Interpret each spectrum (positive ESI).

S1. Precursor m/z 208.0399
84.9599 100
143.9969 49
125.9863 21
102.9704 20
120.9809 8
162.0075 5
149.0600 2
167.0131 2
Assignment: Probably not a sample metabolite as such: calcium adduct ion, CaC7H10N3O2+. tR 354 s.

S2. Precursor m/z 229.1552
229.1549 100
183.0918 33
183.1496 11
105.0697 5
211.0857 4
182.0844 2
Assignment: Ion formula C11H21N2O3+; adduct and structure open. A better scan would help confirm this. tR 355 s.

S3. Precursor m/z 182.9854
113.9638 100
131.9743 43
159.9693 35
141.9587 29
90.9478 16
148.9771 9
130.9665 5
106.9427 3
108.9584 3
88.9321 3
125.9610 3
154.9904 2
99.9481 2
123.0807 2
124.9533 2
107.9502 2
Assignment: Reads as inorganic or metal-containing ion. tR 358 s.

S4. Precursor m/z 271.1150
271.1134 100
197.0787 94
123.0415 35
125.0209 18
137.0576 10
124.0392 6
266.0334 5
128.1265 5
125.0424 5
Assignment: Formula: undetermined. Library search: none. tR 359 s.

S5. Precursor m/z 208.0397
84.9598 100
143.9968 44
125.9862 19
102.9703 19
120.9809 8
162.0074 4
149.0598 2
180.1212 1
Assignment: Probably not a sample metabolite as such: calcium adduct ion, CaC7H10N3O2+. tR 359 s.

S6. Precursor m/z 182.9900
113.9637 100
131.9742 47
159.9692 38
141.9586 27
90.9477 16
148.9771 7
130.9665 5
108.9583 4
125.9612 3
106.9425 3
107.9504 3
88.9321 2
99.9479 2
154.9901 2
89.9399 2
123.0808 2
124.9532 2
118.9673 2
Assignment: Reads as inorganic or metal-containing ion. tR 363 s.

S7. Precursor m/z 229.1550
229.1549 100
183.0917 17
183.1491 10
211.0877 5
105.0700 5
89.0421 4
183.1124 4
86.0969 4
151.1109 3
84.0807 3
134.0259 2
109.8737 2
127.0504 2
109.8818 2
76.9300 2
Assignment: Likely formula C11H20N2O3 ([M+H]+, ion C11H21N2O3+). tR 366 s.

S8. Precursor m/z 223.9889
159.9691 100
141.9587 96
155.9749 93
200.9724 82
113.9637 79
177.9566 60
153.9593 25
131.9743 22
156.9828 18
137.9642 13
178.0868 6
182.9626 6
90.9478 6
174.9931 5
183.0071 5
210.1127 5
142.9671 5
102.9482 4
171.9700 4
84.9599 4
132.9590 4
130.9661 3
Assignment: Reads as inorganic or metal-containing ion. tR 368 s.

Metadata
MS platform: Q-Exactive
Preparation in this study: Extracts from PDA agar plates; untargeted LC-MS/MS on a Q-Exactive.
Medium: PDA agar
Run type: medium control
Title: Fusarium - Serratia Interaction
Repository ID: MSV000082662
